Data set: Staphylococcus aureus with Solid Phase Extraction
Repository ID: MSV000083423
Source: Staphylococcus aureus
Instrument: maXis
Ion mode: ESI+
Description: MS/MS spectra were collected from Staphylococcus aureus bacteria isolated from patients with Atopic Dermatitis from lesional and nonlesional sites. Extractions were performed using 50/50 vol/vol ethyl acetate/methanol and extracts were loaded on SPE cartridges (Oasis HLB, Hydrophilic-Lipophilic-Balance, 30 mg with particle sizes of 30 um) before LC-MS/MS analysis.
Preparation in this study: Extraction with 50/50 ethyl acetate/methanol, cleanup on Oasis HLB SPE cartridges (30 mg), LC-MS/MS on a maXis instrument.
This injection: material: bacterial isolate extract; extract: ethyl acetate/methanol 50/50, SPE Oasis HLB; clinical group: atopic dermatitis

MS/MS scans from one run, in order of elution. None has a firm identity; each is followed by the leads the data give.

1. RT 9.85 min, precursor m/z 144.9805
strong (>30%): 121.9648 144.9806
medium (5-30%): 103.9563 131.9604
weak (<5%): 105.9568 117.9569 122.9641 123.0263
Likely inorganic or metal-containing ion. Estimated probability 0.80.

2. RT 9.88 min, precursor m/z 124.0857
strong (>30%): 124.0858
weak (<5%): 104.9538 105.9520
Composition C6H10N3+; not identified further. May be an in-source fragment.

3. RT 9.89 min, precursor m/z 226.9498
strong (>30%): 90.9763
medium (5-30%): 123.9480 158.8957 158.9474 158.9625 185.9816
Reads as salt cluster ion (C3HO4F3Na3+). Estimated probability 0.97.

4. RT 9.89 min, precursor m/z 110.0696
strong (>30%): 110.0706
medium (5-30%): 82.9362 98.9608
Best ion formula, uncertain: C5H8N3+.

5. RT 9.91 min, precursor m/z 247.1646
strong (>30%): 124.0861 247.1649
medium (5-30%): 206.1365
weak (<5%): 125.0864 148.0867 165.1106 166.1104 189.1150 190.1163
Best ion formula, uncertain: C12H19N6+. Estimated probability 0.74.
Peak assignments: 124.0861 C6H10N3+; 247.1649 C12H19N6+ precursor

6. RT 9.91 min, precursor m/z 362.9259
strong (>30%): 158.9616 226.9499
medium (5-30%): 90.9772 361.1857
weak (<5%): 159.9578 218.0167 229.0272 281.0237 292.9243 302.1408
Likely inorganic or metal-containing ion. Estimated probability 0.80.

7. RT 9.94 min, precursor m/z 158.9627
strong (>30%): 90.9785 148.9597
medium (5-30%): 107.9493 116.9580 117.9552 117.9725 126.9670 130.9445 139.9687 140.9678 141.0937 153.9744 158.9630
Likely inorganic or metal-containing ion. A better scan would help confirm this. Estimated probability 0.68.

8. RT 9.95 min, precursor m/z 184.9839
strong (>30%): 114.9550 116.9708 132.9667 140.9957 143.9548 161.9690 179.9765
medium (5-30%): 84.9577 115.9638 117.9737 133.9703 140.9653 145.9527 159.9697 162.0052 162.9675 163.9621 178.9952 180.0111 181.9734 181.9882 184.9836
Likely inorganic or metal-containing ion. A better scan would help confirm this. Estimated probability 0.78.

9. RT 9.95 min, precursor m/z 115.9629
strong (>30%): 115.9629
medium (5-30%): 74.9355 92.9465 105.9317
Likely inorganic or metal-containing ion. A better scan would help confirm this. Estimated probability 0.78.

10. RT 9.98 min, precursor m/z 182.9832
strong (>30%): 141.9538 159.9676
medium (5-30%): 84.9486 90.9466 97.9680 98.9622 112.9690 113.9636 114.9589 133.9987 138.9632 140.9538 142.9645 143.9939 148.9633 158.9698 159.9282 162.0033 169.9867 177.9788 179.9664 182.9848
Likely inorganic or metal-containing ion. A better scan would help confirm this. Estimated probability 0.78.

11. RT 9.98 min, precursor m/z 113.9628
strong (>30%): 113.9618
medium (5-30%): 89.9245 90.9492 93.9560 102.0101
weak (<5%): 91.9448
Reads as iron adduct ion (FeC2H4NO+). A better scan would help confirm this. Estimated probability 0.94.

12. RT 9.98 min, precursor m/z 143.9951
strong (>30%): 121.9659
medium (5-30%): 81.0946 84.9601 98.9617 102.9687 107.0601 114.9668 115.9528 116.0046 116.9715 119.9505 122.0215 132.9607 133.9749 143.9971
Likely inorganic or metal-containing ion. A better scan would help confirm this. Estimated probability 0.71.

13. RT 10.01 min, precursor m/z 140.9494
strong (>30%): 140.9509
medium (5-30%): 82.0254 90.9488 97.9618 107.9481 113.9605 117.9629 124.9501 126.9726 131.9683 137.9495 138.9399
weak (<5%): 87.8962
Likely inorganic or metal-containing ion. A better scan would help confirm this. Estimated probability 0.72.
